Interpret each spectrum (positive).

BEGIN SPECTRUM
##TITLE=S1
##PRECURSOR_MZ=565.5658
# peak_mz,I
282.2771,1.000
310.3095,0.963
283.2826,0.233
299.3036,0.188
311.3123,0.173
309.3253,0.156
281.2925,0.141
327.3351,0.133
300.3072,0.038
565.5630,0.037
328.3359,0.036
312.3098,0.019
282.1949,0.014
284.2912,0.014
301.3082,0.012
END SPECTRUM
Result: [M+H]+ of C36H72N2O2; probably N-[2-(hexadecanoylamino)ethyl]octadecanamide, CCCCCCCCCCCCCCCCCC(=O)NCCNC(=O)CCCCCCCCCCCCCCC or a near isomer. (p = 0.73). It comes off at 562 s.
Ranked candidates for C36H72N2O2 [M+H]+: N-[2-(hexadecanoylamino)ethyl]octadecanamide, CCCCCCCCCCCCCCCCCC(=O)NCCNC(=O)CCCCCCCCCCCCCCC: 0.73; not listed: 0.27
Annotated peaks: 281.2925 C18H37N2+; 282.2771 C18H36NO+; 299.3036 C18H39N2O+; 309.3253 C20H41N2+; 310.3095 C20H40NO+; 327.3351 C20H43N2O+; 565.5630 precursor

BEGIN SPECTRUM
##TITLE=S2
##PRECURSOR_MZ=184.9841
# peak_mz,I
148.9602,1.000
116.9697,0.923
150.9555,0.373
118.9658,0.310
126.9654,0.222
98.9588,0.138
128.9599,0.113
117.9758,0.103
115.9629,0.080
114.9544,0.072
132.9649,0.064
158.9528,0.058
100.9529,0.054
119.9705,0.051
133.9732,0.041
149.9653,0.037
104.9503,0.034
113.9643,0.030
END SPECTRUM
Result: Reads as inorganic or metal-containing ion. (p = 0.80). It comes off at 734 s.

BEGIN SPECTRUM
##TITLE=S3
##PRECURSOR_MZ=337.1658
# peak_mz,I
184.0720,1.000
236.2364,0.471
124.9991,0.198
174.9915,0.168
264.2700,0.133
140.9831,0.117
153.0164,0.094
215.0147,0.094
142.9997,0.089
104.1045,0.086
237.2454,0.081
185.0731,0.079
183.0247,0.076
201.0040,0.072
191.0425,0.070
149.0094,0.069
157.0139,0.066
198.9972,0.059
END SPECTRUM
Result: Reads as metal adduct ion. A better scan would help confirm this. (p = 0.59). It comes off at 479 s.

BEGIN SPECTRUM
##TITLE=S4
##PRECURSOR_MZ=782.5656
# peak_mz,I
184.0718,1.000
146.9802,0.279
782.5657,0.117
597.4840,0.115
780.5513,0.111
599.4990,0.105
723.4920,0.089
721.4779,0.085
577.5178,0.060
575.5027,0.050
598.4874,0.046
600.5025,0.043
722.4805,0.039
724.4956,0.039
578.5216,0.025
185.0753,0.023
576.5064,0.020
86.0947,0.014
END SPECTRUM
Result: Ion formula probably C42H82NNaO8P+. Likely class: Glycerophospholipids. (p = 0.86). It comes off at 500 s.
Annotated peaks: 146.9802 C2H5NaO4P+; 723.4920 C39H73NaO8P+ (loss of C3H9N); 782.5657 precursor

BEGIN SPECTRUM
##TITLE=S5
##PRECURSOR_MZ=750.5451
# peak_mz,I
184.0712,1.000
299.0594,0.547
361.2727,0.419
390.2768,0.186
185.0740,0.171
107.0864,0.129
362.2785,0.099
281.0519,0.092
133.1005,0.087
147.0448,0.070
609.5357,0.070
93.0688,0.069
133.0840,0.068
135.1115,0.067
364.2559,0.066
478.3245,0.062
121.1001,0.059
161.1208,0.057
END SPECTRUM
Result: Ion formula probably C43H77NO7P+. A better scan would help confirm this. (p = 0.83). It comes off at 441 s.
Annotated peaks: 93.0688 C7H9+; 121.1001 C9H13+; 133.1005 C10H13+; 184.0712 C5H15NO4P+; 361.2727 C23H37O3+; 364.2559 C18H39NO4P+; 390.2768 C27H36NO+; 478.3245 C24H49NO6P+

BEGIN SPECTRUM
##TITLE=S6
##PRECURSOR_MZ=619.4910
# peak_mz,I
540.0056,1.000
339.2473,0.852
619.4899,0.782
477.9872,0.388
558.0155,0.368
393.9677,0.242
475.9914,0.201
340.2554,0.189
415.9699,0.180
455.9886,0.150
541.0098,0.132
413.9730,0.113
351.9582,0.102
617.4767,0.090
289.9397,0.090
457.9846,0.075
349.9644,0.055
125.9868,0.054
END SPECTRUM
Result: Ion formula probably C36H68NaO6+. Another ion of the same compound would help confirm this. Much of the strong signal is not assigned to this ion. It comes off at 550 s.

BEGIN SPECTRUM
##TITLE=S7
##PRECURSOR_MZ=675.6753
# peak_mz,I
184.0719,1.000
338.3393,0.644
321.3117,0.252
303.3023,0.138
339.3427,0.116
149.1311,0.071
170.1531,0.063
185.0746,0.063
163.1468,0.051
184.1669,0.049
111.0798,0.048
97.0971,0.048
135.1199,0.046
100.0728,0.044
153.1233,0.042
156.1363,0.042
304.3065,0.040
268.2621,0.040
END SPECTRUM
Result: Possibly a dimer of the ion at 338.3393. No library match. No confident formula. By mass alone: 163.1468 C12H19+, 149.1311 C11H17+. It comes off at 548 s.

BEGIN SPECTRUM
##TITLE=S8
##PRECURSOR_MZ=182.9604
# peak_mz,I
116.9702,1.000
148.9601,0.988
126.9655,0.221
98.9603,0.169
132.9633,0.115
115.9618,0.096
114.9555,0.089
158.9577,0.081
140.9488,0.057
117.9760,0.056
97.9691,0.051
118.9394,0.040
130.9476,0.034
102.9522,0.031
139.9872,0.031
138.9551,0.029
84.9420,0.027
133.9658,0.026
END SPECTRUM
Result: Reads as inorganic or metal-containing ion. (p = 0.80). It comes off at 732 s.

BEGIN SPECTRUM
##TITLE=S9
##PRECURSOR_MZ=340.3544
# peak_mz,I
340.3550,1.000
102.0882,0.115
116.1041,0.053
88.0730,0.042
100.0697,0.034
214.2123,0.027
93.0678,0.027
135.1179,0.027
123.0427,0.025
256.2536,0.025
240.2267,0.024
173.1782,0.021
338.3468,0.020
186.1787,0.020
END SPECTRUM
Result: Ion formula probably C22H46NO+. A better scan would help confirm this. It comes off at 580 s.

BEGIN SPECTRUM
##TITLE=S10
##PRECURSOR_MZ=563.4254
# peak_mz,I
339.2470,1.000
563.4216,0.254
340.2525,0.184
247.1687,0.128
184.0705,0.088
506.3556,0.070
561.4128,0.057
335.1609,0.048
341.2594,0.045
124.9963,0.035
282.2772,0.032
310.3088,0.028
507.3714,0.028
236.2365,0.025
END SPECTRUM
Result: C32H60NaO6+; most likely C32H60O6 as [M+Na]+. No structure assigned. A better scan would help confirm this. (p = 0.72). It comes off at 503 s.
Annotated peaks: 247.1687 C16H23O2+; 339.2470 C18H36NaO4+; 563.4216 precursor

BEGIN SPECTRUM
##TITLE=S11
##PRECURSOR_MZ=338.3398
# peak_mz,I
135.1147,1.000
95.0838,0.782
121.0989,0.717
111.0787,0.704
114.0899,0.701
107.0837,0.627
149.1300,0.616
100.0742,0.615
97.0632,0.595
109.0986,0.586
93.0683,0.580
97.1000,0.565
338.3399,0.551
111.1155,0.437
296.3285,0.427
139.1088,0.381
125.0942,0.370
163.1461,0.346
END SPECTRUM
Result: Tentatively the lipid FA 22:1 amide (C22H43NO, [M+H]+). (p = 0.51). It comes off at 547 s.
Annotated peaks: 93.0683 C7H9+; 95.0838 C7H11+; 97.0632 C6H9O+; 97.1000 C7H13+; 100.0742 C5H10NO+; 107.0837 C8H11+; 111.0787 C7H11O+; 111.1155 C8H15+; 114.0899 C6H12NO+; 125.0942 C8H13O+; 135.1147 C10H15+; 163.1461 C12H19+ (loss of C10H25NO); 296.3285 C20H42N+ (loss of C2H2O); 338.3399 precursor

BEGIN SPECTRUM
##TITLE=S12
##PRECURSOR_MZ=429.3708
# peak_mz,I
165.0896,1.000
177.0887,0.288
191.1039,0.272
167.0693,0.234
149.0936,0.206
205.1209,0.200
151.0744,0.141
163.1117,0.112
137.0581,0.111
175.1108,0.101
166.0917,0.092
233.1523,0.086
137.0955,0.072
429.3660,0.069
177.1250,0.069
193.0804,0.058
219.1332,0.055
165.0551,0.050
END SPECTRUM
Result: Ion formula probably C29H49O2+. (p = 0.58). It comes off at 589 s.
Ranked candidates: Cc1c(C)c2c(c(C)c1O)C=CC(C)(CCCC(C)CCCC(C)CCCC(C)C)O2 as [M+H]+: 0.30; Tocopherylquinone, CC1=C(C)C(=O)C(CCC(C)(O)CCCC(C)CCCC(C)CCCC(C)C)=C(C)C1=O as [M+H-H2O]+: 0.07; not listed: 0.63
Annotated peaks: 137.0581 C8H9O2+; 137.0955 C9H13O+; 151.0744 C9H11O2+; 163.1117 C11H15O+; 165.0896 C10H13O2+; 175.1108 C12H15O+; 177.0887 C11H13O2+; 177.1250 C12H17O+; 191.1039 C12H15O2+; 205.1209 C13H17O2+; 233.1523 C15H21O2+ (loss of C14H28); 429.3660 precursor

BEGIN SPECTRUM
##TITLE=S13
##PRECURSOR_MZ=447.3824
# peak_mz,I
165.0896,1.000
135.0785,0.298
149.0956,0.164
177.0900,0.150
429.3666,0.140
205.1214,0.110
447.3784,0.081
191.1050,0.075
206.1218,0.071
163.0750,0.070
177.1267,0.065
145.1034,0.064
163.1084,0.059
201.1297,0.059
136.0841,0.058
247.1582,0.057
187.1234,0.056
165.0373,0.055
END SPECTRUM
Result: C29H51O3+; most likely C29H50O3 as [M+H]+. No structure assigned. (p = 0.74). It comes off at 594 s.
Ranked candidates for C29H50O3 [M+H]+: Tocopherylquinone, CC1=C(C)C(=O)C(CCC(C)(O)CCCC(C)CCCC(C)CCCC(C)C)=C(C)C1=O: 0.30; Cc1c(C)c2c(c(C)c1O)CCC(C)(CCCC(C)CC(O)CC(C)CCCC(C)C)O2: 0.13; CC1=C(C)C2=C(CCC(C)(CCCC(C)CCCC(C)CCCC(C)C)O2)C(C)(O)C1=O: 0.12; 13-hydroxy-alpha-tocopherol, Cc1c(C)c2c(c(C)c1O)CCC(C)(CCCC(C)CCCC(C)CCCC(C)CO)O2: 0.05; not listed: 0.40
Annotated peaks: 135.0785 C9H11O+; 149.0956 C10H13O+; 163.0750 C10H11O2+; 165.0896 C10H13O2+; 177.0900 C11H13O2+; 177.1267 C12H17O+; 191.1050 C12H15O2+; 205.1214 C13H17O2+; 429.3666 C29H49O2+ (loss of H2O); 447.3784 precursor

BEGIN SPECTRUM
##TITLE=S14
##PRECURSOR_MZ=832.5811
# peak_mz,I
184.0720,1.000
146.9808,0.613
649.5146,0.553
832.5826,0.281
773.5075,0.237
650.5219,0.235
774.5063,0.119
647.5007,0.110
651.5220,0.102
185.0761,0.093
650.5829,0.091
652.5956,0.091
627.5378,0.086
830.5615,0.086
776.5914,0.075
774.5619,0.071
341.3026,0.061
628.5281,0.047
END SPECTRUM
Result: Ion formula probably C46H84NNaO8P+. (p = 0.61). It comes off at 731 s.
Annotated peaks: 146.9808 C2H5NaO4P+; 341.3026 C21H41O3+; 628.5281 C40H70NO4+; 773.5075 C43H75NaO8P+ (loss of C3H9N); 774.5063 C43H76NaO8P+•; 832.5826 precursor

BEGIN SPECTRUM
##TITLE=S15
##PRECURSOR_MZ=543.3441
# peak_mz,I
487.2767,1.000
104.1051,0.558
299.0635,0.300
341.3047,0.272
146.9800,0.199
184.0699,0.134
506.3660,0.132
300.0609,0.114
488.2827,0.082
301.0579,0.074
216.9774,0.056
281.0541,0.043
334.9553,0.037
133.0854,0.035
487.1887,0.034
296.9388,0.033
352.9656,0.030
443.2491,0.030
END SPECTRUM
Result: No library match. No confident formula. Losses from the precursor: C4H8 to 487.2767. By mass alone: 104.1051 C5H14NO+. It comes off at 436 s.

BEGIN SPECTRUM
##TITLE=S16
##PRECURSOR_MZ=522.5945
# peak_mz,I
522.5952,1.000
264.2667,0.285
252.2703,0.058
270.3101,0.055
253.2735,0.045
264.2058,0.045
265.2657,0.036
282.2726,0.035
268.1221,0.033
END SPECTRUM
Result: Ion formula probably C36H76N+. It comes off at 627 s.

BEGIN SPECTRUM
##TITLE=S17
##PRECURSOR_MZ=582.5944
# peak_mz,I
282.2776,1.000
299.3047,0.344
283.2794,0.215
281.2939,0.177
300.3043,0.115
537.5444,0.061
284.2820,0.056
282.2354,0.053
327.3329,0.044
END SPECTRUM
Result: [M+NH4]+ of C36H72N2O2; a weak lead is N-[2-(hexadecanoylamino)ethyl]octadecanamide, CCCCCCCCCCCCCCCCCC(=O)NCCNC(=O)CCCCCCCCCCCCCCC or something close to it. (p = 0.70). It comes off at 678 s.
Ranked candidates for C36H72N2O2 [M+NH4]+: N-[2-(hexadecanoylamino)ethyl]octadecanamide, CCCCCCCCCCCCCCCCCC(=O)NCCNC(=O)CCCCCCCCCCCCCCC: 0.70; not listed: 0.30
Annotated peaks: 281.2939 C18H37N2+; 282.2776 C18H36NO+; 299.3047 C18H39N2O+; 327.3329 C20H43N2O+

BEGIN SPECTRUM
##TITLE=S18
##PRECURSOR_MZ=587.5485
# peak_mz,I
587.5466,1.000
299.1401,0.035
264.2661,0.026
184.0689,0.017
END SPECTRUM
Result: The ion is C36H72N2NaO2+. Another ion of the same compound would help confirm this. It comes off at 559 s.

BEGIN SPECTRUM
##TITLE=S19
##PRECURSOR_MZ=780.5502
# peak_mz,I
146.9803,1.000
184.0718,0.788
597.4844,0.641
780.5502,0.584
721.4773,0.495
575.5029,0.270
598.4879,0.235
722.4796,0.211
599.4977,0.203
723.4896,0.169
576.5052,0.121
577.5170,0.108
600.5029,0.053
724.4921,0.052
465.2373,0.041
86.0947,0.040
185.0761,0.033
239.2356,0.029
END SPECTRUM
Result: C42H80NNaO8P+; most likely C42H80NO8P as [M+Na]+. No structure assigned. Likely class: Glycerophospholipids. (p = 0.74). It comes off at 474 s.
Annotated peaks: 146.9803 C2H5NaO4P+; 465.2373 C23H39NaO6P+; 721.4773 C39H71NaO8P+ (loss of C3H9N); 723.4896 C39H73NaO8P+ (loss of C3H7N); 780.5502 precursor

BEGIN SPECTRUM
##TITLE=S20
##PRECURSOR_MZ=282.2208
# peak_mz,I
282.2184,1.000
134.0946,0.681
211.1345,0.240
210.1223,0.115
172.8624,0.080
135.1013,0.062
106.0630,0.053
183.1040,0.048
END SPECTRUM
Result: [M+H]+ of C20H27N; best candidate, uncertain: N-phenyl-4-(2,4,4-trimethylpentan-2-yl)aniline, CC(C)(C)CC(C)(C)c1ccc(Nc2ccccc2)cc1. Likely class: Benzene and substituted derivatives. (p = 0.57). It comes off at 489 s.
Ranked candidates for C20H27N [M+H]+: N-phenyl-4-(2,4,4-trimethylpentan-2-yl)aniline, CC(C)(C)CC(C)(C)c1ccc(Nc2ccccc2)cc1: 0.57; DBDPA, CC(C)(C)c1ccc(Nc2ccc(C(C)(C)C)cc2)cc1: 0.10; 4-(2-methylheptan-2-yl)-N-phenylaniline, CCCCCC(C)(C)c1ccc(Nc2ccccc2)cc1: 0.06; not listed: 0.27
Annotated peaks: 134.0946 C9H12N+ (loss of C11H16); 211.1345 C15H17N+•; 282.2184 precursor

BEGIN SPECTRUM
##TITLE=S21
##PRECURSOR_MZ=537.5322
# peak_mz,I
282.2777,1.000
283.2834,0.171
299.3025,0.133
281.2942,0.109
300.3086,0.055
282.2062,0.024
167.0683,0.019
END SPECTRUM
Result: [M+H]+ of C34H68N2O2; a weak lead is N-[2-(hexadecanoylamino)ethyl]hexadecanamide, CCCCCCCCCCCCCCCC(=O)NCCNC(=O)CCCCCCCCCCCCCCC or something close to it. (p = 0.68). It comes off at 676 s.
Ranked candidates for C34H68N2O2 [M+H]+: N-[2-(hexadecanoylamino)ethyl]hexadecanamide, CCCCCCCCCCCCCCCC(=O)NCCNC(=O)CCCCCCCCCCCCCCC: 0.68; not listed: 0.32
Annotated peaks: 281.2942 C18H37N2+; 282.2777 C18H36NO+; 299.3025 C18H39N2O+

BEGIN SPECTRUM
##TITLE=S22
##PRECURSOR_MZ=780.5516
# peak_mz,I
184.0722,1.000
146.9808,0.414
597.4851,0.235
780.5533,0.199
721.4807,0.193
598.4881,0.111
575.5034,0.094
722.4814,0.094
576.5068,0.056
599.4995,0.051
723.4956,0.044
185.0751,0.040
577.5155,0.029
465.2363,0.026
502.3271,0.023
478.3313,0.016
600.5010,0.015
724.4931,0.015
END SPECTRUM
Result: Ion formula probably C42H80NNaO8P+. Likely class: Glycerophospholipids. (p = 0.62). It comes off at 450 s.
Annotated peaks: 146.9808 C2H5NaO4P+; 780.5533 precursor

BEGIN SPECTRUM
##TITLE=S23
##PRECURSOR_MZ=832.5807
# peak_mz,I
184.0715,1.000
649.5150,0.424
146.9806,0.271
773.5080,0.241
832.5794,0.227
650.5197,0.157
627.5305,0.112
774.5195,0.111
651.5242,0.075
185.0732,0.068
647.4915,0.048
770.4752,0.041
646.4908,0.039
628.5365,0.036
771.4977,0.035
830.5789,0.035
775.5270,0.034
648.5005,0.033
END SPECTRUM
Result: Ion formula probably C46H84NNaO8P+. (p = 0.61). It comes off at 473 s.
Annotated peaks: 146.9806 C2H5NaO4P+; 773.5080 C43H75NaO8P+ (loss of C3H9N); 832.5794 precursor

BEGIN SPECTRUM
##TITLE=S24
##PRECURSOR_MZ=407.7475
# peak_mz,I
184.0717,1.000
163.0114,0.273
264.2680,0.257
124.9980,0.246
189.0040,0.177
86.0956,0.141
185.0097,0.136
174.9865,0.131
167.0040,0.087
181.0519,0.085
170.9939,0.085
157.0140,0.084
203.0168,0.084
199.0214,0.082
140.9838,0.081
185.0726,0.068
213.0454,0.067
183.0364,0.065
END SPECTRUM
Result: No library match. No confident formula. By mass alone: 86.0956 C5H12N+. It comes off at 484 s.

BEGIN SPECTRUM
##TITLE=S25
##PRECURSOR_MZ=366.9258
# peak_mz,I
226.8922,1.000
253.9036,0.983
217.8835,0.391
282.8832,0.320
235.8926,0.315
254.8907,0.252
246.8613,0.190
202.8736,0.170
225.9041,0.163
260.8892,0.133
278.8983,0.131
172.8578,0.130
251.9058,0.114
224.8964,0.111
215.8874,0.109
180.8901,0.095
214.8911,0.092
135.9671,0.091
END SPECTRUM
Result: Reads as inorganic or metal-containing ion. (p = 0.80). It comes off at 742 s.

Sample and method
Species: Homo sapiens
Mass spectrometer: maXis
Run details: material: plasma
Dataset: S aureus infection biomarkers
Accession: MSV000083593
